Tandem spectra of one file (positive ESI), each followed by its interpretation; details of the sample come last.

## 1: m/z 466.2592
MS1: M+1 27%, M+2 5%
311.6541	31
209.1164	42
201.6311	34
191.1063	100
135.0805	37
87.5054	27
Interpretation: Likely formula C28H32O5 ([M+NH4]+, ion C28H36NO5+). Likely class: Benzene and substituted derivatives. Confidence 0.93. tR 3.0 min.
Annotated peaks: 135.0805 = C9H11O+ | 191.1063 = C12H15O2+
Possible structures for C28H32O5 [M+NH4]+ (probability): CC(C)(c1ccc(OCC(O)COCc2ccccc2)cc1)c1ccc(OCC2CO2)cc1 (in silico) 19% | other 81%

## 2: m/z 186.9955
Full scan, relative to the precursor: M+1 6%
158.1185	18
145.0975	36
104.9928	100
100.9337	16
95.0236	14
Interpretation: Unknown. tR 4.9 min.

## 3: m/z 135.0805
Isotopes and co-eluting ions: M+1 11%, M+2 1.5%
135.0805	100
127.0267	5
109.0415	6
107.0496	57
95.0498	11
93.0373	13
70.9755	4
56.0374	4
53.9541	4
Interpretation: Ion formula C9H11O+; adduct and structure open. A better scan would help confirm this. Confidence 0.98. tR 3.8 min.
Annotated peaks: 95.0498 = C6H7O+ (loss of C3H4) | 107.0496 = C7H7O+ (loss of C2H4) | 135.0805 = C9H11O+ precursor

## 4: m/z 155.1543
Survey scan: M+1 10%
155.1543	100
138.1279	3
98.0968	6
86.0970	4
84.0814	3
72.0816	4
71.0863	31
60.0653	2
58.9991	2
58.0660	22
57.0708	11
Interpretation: Likely formula C9H18N2 ([M+H]+, ion C9H19N2+). Confidence 0.74. tR 3.8 min.
Annotated peaks: 57.0708 = C4H9+ (loss of C5H10N2) | 58.0660 = C3H8N+ (loss of C6H11N) | 71.0863 = C5H11+ (loss of C4H8N2) | 72.0816 = C4H10N+ (loss of C5H9N) | 84.0814 = C5H10N+ (loss of C4H9N) | 86.0970 = C5H12N+ (loss of C4H7N) | 98.0968 = C6H12N+ (loss of C3H7N) | 138.1279 = C9H16N+ (loss of NH3) | 155.1543 = C9H19N2+ precursor

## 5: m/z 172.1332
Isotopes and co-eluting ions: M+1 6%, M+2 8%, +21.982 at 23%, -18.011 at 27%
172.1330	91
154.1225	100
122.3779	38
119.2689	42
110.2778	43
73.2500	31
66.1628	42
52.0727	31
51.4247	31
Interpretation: Ion formula C9H18NO2+; adduct and structure open. A better scan would help confirm this. Much of the strong signal is not assigned to this ion. tR 4.1 min.

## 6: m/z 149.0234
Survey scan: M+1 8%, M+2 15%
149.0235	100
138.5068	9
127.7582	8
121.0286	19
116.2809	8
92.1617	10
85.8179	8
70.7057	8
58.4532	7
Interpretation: Ion formula C8H5O3+; adduct and structure open. A better scan would help confirm this. tR 4.9 min.

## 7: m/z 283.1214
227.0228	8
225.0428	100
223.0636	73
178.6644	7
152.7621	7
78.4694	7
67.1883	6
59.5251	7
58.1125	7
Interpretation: Reads as siloxane background ion. Confidence 0.95. tR 3.9 min.

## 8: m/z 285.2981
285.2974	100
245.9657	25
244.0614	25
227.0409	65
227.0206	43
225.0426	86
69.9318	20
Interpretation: Reads as siloxane background ion. Confidence 0.95. The spectrum may be mixed. tR 3.9 min.

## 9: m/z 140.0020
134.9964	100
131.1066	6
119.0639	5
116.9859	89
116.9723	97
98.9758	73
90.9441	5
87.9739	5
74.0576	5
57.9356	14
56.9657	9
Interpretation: Reads as inorganic or metal-containing ion. Confidence 0.80. The spectrum may be mixed. tR 4.8 min.

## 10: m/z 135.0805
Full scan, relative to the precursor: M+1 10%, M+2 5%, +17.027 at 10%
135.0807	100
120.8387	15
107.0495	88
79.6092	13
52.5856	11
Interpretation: Ion formula C9H11O+; adduct and structure open. A better scan would help confirm this. Confidence 0.98. tR 3.1 min.
Annotated peaks: 107.0495 = C7H7O+ (loss of C2H4) | 135.0807 = C9H11O+ precursor
Possible structures for C9H10O [M+H]+ (probability): Chavicol, C=CCc1ccc(O)cc1 12% | 3-methyl-2-oxabicyclo[3.3.1]nona-1(8),5(9),6-triene, CC1Cc2cccc(c2)O1 5% | 2-allylphenol, C=CCc1ccccc1O 4% | other 79%

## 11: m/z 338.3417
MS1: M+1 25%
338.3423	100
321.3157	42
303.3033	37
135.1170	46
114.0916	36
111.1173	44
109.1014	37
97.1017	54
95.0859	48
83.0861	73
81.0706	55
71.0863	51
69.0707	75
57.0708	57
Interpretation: A weak lead: FA 22:1 amide, C22H43NO, [M+H]+. Confidence 0.56. tR 3.8 min.
Annotated peaks: 57.0708 = C4H9+ | 69.0707 = C5H9+ | 71.0863 = C5H11+ | 81.0706 = C6H9+ | 83.0861 = C6H11+ | 95.0859 = C7H11+ | 97.1017 = C7H13+ | 109.1014 = C8H13+ | 111.1173 = C8H15+ | 114.0916 = C6H12NO+ | 135.1170 = C10H15+ | 321.3157 = C22H41O+ (loss of NH3) | 338.3423 = C22H44NO+ precursor

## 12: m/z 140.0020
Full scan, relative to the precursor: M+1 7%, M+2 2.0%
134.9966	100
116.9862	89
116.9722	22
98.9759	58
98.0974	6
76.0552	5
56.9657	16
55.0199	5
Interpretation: Reads as inorganic or metal-containing ion. Confidence 0.80. tR 3.0 min.

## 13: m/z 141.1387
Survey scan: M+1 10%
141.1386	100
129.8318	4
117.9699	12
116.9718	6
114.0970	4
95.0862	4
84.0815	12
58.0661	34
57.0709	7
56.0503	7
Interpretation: Ion formula C8H17N2+; adduct and structure open. A better scan would help confirm this. Confidence 0.98. tR 4.4 min.
Annotated peaks: 56.0503 = C3H6N+ (loss of C5H11N) | 57.0709 = C4H9+ (loss of C4H8N2) | 58.0661 = C3H8N+ (loss of C5H9N) | 84.0815 = C5H10N+ (loss of C3H7N) | 95.0862 = C7H11+ (loss of CH6N2) | 141.1386 = C8H17N2+ precursor

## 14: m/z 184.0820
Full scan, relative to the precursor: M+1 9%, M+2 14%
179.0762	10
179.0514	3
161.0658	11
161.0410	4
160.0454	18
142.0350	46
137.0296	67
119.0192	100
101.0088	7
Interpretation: Likely magnesium adduct ion: MgC7H14NO3+. Confidence 0.67. tR 3.0 min.

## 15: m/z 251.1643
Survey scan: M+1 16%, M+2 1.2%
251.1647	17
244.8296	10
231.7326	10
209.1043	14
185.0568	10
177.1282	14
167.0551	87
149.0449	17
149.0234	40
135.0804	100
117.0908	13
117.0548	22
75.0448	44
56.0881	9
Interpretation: Best ion formula, uncertain: C15H23O3+. May be an in-source fragment. Confidence 0.76. tR 4.7 min.
Annotated peaks: 75.0448 = C3H7O2+ (loss of C12H16O) | 117.0548 = C5H9O3+ (loss of C10H14) | 117.0908 = C6H13O2+ (loss of C9H10O) | 135.0804 = C9H11O+ (loss of C6H12O2) | 177.1282 = C12H17O+ (loss of C3H6O2) | 251.1647 = C15H23O3+ precursor

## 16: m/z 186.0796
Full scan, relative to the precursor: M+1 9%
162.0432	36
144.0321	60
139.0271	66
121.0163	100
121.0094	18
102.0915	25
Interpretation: Neutral losses: C3H6 to 144.0321. tR 4.3 min.

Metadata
Source: Homo sapiens
Instrument: Thermo Scientific Q Exactive Orbitrap
Method: lipidomics positive mode
Treatment: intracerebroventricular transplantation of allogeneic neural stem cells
Time: 12 months after transplantation
Material: cerebrospinal fluid
Clinical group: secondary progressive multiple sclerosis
Sample: time group: FU12
Study: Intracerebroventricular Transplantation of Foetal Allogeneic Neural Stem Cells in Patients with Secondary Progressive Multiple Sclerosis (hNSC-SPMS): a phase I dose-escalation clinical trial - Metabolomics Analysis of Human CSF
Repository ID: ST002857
